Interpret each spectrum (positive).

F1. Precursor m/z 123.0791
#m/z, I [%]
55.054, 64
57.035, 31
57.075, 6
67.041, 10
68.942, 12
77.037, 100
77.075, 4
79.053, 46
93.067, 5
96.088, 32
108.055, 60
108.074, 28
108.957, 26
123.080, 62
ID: Ion C8H11O+, likely [M+H]+ of C8H10O; structure open. (p = 0.85). RT = 2187 s.
Chance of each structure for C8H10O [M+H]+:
  2,5-dimethylphenol, Cc1ccc(C)c(O)c1 33%
  3,4-Xylenol, Cc1ccc(O)cc1C 9%
  3-methyl-5,6-dihydro-4H-cyclopenta[b]furan, Cc1coc2c1CCC2 3%
  something else 55%
Annotated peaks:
  55.054: C4H7+
  77.037: C6H5+
  79.053: C6H7+
  123.080: C8H11O+ precursor

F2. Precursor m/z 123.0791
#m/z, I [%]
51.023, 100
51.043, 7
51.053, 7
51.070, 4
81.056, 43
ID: Ion C8H11O+, likely [M+H]+ of C8H10O; structure open. This scan alone may not settle the call. (p = 0.91). RT = 2187 s.
Chance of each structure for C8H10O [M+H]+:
  2-Phenylethanol, OCCc1ccccc1 26%
  2-Ethylphenol, CCc1ccccc1O 5%
  something else 69%
Annotated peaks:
  51.023: C4H3+

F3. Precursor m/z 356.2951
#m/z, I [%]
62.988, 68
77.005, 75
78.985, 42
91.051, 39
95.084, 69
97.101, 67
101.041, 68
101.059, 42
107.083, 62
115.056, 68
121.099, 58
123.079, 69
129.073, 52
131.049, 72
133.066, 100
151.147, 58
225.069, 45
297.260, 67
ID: By mass alone: 151.147 C11H19+, 97.101 C7H13+, 95.084 C7H11+. Formula: undetermined. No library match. RT = 2191 s

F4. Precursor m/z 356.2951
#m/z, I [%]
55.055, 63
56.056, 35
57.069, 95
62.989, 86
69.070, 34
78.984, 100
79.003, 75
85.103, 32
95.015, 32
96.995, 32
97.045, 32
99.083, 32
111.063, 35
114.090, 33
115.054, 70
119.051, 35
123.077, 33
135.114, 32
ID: By mass alone: 115.054 C9H7+, 69.070 C5H9+, 57.069 C4H9+. Formula: undetermined. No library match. RT = 2192 s

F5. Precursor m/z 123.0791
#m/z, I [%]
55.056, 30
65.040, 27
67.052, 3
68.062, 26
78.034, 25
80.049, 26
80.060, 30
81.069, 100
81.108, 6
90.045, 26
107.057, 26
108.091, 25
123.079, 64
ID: Tentative composition C8H11O+. RT = 2196 s

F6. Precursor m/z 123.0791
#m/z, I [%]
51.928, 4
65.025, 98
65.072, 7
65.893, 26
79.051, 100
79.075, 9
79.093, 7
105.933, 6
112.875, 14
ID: The ion is C8H11O+. This scan alone may not settle the call. Some main peaks are unassigned, so the spectrum may be mixed. RT = 2196 s

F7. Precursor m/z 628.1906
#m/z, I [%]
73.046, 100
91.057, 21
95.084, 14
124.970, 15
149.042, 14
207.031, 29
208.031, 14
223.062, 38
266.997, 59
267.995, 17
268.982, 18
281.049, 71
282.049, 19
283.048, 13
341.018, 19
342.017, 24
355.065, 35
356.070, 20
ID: Reads as siloxane background ion. (p = 0.95). RT = 2209 s

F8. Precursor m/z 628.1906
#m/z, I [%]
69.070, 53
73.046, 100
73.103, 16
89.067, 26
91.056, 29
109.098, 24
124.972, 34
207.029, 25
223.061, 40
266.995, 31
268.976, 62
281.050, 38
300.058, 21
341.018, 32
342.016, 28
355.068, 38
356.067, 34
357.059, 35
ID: By mass alone: 69.070 C5H9+. Formula: undetermined. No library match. RT = 2214 s

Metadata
Sample origin: Brachypodium distachyon
MS platform: 6520 Quadrupole Time-of-Flight LC/MS
Strain: Bd21 and SBW25
Material: plant growth solution
Study: Exometabolome of Brachypodium and rhizosphere Pseudomonas fluorescens with and without Fe
Tags: Grass, Pseudomonas, Iron deficiency, Phytosiderophore
